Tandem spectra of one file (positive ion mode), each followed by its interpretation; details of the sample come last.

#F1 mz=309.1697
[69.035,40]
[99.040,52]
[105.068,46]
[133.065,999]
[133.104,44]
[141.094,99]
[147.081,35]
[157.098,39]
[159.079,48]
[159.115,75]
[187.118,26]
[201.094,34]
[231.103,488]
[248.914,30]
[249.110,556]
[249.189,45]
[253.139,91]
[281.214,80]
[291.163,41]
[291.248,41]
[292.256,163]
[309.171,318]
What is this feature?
Best ion formula, uncertain: C17H25O5+. This scan alone may not settle the call. RT = 82 s

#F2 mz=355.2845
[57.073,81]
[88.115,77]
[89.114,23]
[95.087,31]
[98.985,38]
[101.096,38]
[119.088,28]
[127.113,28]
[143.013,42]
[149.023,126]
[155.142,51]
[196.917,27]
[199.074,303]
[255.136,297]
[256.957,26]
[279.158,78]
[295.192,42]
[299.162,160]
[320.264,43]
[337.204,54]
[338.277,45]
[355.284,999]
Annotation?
Best ion formula, uncertain: C21H39O4+. The call may need more than this one scan. RT = 67 s

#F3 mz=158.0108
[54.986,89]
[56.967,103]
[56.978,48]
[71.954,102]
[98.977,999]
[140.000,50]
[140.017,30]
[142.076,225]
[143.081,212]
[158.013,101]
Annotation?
Likely inorganic or metal-containing ion. RT = 92 s

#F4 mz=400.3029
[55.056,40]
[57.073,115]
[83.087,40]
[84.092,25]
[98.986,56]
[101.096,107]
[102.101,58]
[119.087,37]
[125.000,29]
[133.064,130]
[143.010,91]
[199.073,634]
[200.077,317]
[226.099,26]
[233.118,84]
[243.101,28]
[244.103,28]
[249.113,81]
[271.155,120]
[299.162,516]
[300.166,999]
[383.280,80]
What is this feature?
Best ion formula, uncertain: C22H42NO5+. This scan alone may not settle the call. RT = 73 s

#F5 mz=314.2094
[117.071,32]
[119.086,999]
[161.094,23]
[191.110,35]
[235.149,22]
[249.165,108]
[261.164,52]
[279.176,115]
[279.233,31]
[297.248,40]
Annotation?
Fragments: 279.176 C20H23O+, 249.165 C19H21+, 119.086 C9H11+. C20H28NO2+; most likely C20H24O2 as [M+NH4]+. No structure assigned. RT = 78 s

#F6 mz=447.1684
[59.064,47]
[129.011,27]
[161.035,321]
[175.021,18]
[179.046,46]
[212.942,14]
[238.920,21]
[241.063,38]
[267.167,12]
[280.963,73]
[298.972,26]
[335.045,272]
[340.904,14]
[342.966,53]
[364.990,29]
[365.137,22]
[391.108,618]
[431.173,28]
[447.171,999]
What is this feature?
Losses from the precursor: C4H8 to 391.108. Ranked ion formulas (unconfirmed): C21H27N4O5S+ (67% of fragment height). RT = 83 s

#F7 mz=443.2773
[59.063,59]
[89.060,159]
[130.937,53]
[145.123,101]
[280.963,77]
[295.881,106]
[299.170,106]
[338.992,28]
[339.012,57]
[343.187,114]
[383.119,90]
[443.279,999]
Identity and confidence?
Low-mass fragments fit 89.060 C4H9O2+. Commonly read as 89.060 (polyethylene glycol unit), though other structures fit. Ranked ion formulas (unconfirmed): C20H44O8P+ (44% of fragment height). RT = 69 s

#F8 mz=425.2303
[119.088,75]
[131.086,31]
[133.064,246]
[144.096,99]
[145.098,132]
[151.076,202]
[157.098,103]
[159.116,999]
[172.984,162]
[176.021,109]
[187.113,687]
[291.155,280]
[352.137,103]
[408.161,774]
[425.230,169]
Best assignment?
Best ion formula, uncertain: C26H33O5+. This scan alone may not settle the call. RT = 69 s

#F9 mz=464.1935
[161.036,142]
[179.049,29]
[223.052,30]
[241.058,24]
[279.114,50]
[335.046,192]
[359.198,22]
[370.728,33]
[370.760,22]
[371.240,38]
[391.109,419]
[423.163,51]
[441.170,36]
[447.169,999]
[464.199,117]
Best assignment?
Losses from the precursor: NH3 to 447.169. Ranked ion formulas (unconfirmed): C29H26N3O3+ (71% of fragment height). RT = 84 s

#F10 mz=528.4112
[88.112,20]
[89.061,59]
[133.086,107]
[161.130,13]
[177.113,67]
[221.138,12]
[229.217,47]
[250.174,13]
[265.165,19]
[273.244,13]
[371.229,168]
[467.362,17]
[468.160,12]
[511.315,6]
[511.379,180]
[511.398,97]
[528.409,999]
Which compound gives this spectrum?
Main product ions: 371.229 C16H35O9+, 133.086 C6H13O3+. C26H58NO9+; most likely C26H54O9 as [M+NH4]+. No structure assigned. RT = 65 s.
Chance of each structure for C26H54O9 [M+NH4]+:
- 0.43 CCCCCCCCCCOCCOCCOCCOCCOCCOCCOCCOCCO
- 0.04 CCCCCCC(CCC)OCCOCCOCCOCCOCCOCCOCCOCCO
- 0.53 not listed

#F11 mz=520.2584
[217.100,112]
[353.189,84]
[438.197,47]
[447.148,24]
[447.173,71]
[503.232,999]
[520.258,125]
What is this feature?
Losses from the precursor: NH3 to 503.232. Ranked ion formulas (unconfirmed): C31H39NO4P+ (89% of fragment height); C33H34N3O3+ (89% of fragment height). If C31H39NO4P+: peaks explained: 503.232 C31H36O4P+, 447.173 C27H28O4P+. RT = 65 s

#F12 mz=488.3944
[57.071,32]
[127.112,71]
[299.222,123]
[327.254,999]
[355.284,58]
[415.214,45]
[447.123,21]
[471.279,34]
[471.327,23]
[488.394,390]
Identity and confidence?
Main product ions: 355.284 C21H39O4+, 327.254 C19H35O4+, 299.222 C17H31O4+, 127.112 C8H15O+. Best ion formula, uncertain: C27H54NO6+. RT = 93 s

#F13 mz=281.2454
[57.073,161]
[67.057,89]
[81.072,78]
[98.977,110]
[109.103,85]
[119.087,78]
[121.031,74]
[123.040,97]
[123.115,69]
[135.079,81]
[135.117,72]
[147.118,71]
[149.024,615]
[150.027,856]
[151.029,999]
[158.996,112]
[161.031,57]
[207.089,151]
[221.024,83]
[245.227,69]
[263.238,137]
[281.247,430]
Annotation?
Best ion formula, uncertain: C18H33O2+. This scan alone may not settle the call. Some main peaks are unassigned, so the spectrum may be mixed. RT = 67 s

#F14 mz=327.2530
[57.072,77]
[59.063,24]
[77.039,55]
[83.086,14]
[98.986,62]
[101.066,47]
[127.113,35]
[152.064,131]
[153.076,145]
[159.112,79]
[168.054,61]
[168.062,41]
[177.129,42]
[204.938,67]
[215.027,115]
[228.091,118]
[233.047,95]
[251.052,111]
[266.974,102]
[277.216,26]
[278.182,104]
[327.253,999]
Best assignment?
Best ion formula, uncertain: C19H35O4+. May be an in-source fragment. RT = 69 s

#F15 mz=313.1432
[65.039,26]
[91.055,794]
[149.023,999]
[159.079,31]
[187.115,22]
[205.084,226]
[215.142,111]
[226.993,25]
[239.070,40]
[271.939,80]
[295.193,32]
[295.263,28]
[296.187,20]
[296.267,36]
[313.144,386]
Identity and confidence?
Peaks explained: 149.023 C8H5O3+, 91.055 C7H7+. [M+H]+ of C19H20O4; probably Benzyl butyl phthalate, CCCCOC(=O)c1ccccc1C(=O)OCc1ccccc1 or a near isomer. Likely class: Benzene and substituted derivatives. RT = 67 s.
Chance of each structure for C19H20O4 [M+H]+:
- 0.44 Benzyl butyl phthalate, CCCCOC(=O)c1ccccc1C(=O)OCc1ccccc1
- 0.56 not listed

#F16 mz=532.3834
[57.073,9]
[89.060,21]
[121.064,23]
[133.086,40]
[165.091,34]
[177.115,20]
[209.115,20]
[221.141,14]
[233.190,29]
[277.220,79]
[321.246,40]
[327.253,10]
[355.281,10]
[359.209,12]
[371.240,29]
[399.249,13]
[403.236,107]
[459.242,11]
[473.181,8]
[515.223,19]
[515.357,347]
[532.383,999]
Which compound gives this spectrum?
Losses from the precursor: NH3 to 515.357. Peaks explained: 515.357 C28H51O8+, 403.236 C20H35O8+, 371.240 C20H35O6+, 233.190 C16H25O+, 165.091 C10H13O2+, 121.064 C8H9O+. [M+NH4]+ of C28H50O8, probably CC(C)(C)CC(C)(C)c1ccc(OCCOCCOCCOCCOCCOCCOCCO)cc1. Likely class: Benzene and substituted derivatives. RT = 70 s.
Chance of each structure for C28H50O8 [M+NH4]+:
- 0.71 CC(C)(C)CC(C)(C)c1ccc(OCCOCCOCCOCCOCCOCCOCCO)cc1
- 0.03 CCCCCC(C)(C)c1ccc(OCCOCCOCCOCCOCCOCCOCCO)cc1
- 0.26 not listed

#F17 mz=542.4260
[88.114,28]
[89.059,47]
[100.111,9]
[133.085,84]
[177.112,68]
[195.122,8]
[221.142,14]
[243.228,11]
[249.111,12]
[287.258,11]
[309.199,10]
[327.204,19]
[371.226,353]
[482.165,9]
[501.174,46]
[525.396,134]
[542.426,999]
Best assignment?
Fragments: 525.396 C27H57O9+, 371.226 C16H35O9+, 177.112 C8H17O4+, 133.085 C6H13O3+. C27H60NO9+; most likely C27H56O9 as [M+NH4]+. No structure assigned. RT = 80 s.
Chance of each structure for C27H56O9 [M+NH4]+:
- 0.20 CCCCCCCCCCCOCCOCCOCCOCCOCCOCCOCCOCCO
- 0.06 CCCCCCCCCC(C)OCCOCCOCCOCCOCCOCCOCCOCCO (in silico)
- 0.74 not listed

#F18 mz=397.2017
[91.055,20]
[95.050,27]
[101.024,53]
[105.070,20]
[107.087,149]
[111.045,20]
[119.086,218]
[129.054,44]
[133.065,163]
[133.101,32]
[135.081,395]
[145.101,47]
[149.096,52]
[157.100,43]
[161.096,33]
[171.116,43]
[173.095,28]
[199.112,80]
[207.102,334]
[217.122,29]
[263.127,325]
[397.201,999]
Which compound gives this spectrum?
Fragment formulas: 263.127 C15H19O4+, 207.102 C12H15O3+, 135.081 C9H11O+. Best ion formula, uncertain: C24H29O5+. RT = 72 s.
Chance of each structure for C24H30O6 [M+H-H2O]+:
- 0.10 Dimethyldibenzylidene sorbitol, Cc1ccc(C2OC3COC(c4ccc(C)c(C)c4)OC3C(C(O)CO)O2)cc1C
- 0.03 Cc1cc(C)cc(C2OC3COC(c4cc(C)cc(C)c4)OC3C(C(O)CO)O2)c1
- 0.87 not listed

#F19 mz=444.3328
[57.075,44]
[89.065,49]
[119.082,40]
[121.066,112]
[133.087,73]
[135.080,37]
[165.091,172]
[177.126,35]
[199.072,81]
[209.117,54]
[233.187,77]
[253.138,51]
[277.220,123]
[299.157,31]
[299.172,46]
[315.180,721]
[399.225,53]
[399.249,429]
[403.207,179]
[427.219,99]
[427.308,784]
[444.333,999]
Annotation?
Losses from the precursor: NH3 to 427.308. Fragment formulas: 427.308 C24H43O6+, 315.180 C16H27O6+. [M+NH4]+ of C24H42O6, probably CC(C)(C)CC(C)(C)c1ccc(OCCOCCOCCOCCOCCO)cc1. Likely class: Benzene and substituted derivatives. RT = 72 s.
Chance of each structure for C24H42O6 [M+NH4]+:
- 0.75 CC(C)(C)CC(C)(C)c1ccc(OCCOCCOCCOCCOCCO)cc1
- 0.25 not listed

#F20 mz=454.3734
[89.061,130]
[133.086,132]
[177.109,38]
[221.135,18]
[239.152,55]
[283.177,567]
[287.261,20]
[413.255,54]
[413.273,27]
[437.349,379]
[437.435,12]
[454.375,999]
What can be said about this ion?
Losses from the precursor: NH3 to 437.349. Main product ions: 437.349 C23H49O7+, 283.177 C12H27O7+, 133.086 C6H13O3+, 89.061 C4H9O2+. [M+NH4]+ of C23H48O7; a weak lead is CCCCCCCCCCCOCCOCCOCCOCCOCCOCCO or something close to it. RT = 84 s.
Chance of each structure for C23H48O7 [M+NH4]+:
- 0.39 CCCCCCCCCCCOCCOCCOCCOCCOCCOCCO
- 0.03 CCCCCCCCCC(C)OCCOCCOCCOCCOCCOCCO (in silico)
- 0.58 not listed

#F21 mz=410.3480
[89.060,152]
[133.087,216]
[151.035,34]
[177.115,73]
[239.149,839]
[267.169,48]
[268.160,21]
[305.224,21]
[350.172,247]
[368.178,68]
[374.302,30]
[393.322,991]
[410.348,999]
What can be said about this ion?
Losses from the precursor: NH3 to 393.322. Fragment formulas: 393.322 C21H45O6+, 239.149 C10H23O6+. [M+NH4]+ of C21H44O6; a weak lead is 2-[2-[2-[2-(2-undecoxyethoxy)ethoxy]ethoxy]ethoxy]ethanol, CCCCCCCCCCCOCCOCCOCCOCCOCCO or something close to it. Likely class: Organooxygen compounds. RT = 87 s.
Chance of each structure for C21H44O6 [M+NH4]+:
- 0.54 2-[2-[2-[2-(2-undecoxyethoxy)ethoxy]ethoxy]ethoxy]ethanol, CCCCCCCCCCCOCCOCCOCCOCCOCCO
- 0.06 CCCCCCCCCC(C)OCCOCCOCCOCCOCCO
- 0.05 CCCCCCCC(C)CCOCCOCCOCCOCCOCCO
- 0.05 CCCCCCCCC(C)COCCOCCOCCOCCOCCO
- 0.30 not listed

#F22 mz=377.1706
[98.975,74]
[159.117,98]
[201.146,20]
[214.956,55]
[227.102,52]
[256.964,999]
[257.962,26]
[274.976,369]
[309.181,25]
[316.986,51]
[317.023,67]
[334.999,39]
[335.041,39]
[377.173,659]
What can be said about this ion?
Composition C22H26NaO4+; not identified further. This ion alone may not settle the call. Some main peaks are unassigned, so the spectrum may be mixed. RT = 92 s

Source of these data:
Organism or sample type: Homo sapiens
Sample: method: positive mode; clinical group: epiretinal membrane; material: vitreous body
Project: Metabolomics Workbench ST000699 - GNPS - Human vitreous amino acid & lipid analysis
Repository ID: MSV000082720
